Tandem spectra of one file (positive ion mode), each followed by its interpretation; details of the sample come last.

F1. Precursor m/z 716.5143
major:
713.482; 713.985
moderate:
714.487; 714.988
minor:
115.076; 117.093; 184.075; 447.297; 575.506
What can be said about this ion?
Tentative composition C39H75NO8P+. A better scan would help confirm this. Much of the strong signal is not assigned to this ion. RT 563 s.

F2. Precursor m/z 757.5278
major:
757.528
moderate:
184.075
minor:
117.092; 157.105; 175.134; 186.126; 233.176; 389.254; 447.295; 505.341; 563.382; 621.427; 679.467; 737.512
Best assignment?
Tentative composition C42H75N2NaO6P+. Another ion of the same compound would help confirm this. (p = 0.87). RT 563 s.
Assigned peaks: 117.092 = C6H13O2+ | 757.528 = precursor

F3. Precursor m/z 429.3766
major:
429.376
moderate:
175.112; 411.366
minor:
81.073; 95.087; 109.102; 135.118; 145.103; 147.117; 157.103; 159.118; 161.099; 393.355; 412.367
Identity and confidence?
Tentatively CCC(CCC(C)C1CCC2C3C(=O)C=C4CC(O)CCC4(C)C3CCC12C)C(C)C or a related isomer (C29H48O2, [M+H]+). Class: Steroids and steroid derivatives. (p = 0.51). RT 565 s.
Assigned peaks: 95.087 = C7H11+ | 109.102 = C8H13+ | 135.118 = C10H15+ | 145.103 = C11H13+ | 147.117 = C11H15+ | 157.103 = C12H13+ | 159.118 = C12H15+ | 175.112 = C12H15O+ | 393.355 = C29H45+ (2 H2O lost) | 411.366 = C29H47O+ (H2O lost) | 429.376 = precursor
Ranked candidates for C29H48O2 [M+H]+: CCC(CCC(C)C1CCC2C3C(=O)C=C4CC(O)CCC4(C)C3CCC12C)C(C)C: 35% | CCC(CCC(C)C1CCC2C3C(C=O)=C4CC(O)CCC4(C)C3CCC12C)C(C)C: 7% | Stigmastane-3,6-dione, CCC(CCC(C)C1CCC2C3CC(=O)C4CC(=O)CCC4(C)C3CCC12C)C(C)C: 5% | none of these: 53%

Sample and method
Organism: Homo sapiens
Acquired on: maXis
Preparation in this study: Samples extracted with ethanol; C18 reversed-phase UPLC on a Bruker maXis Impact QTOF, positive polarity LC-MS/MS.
Material: oral cavity swab
Method: C18 RP-UPLC maXis Impact positive mode
Clinical group: healthy late preterm infant
Tags: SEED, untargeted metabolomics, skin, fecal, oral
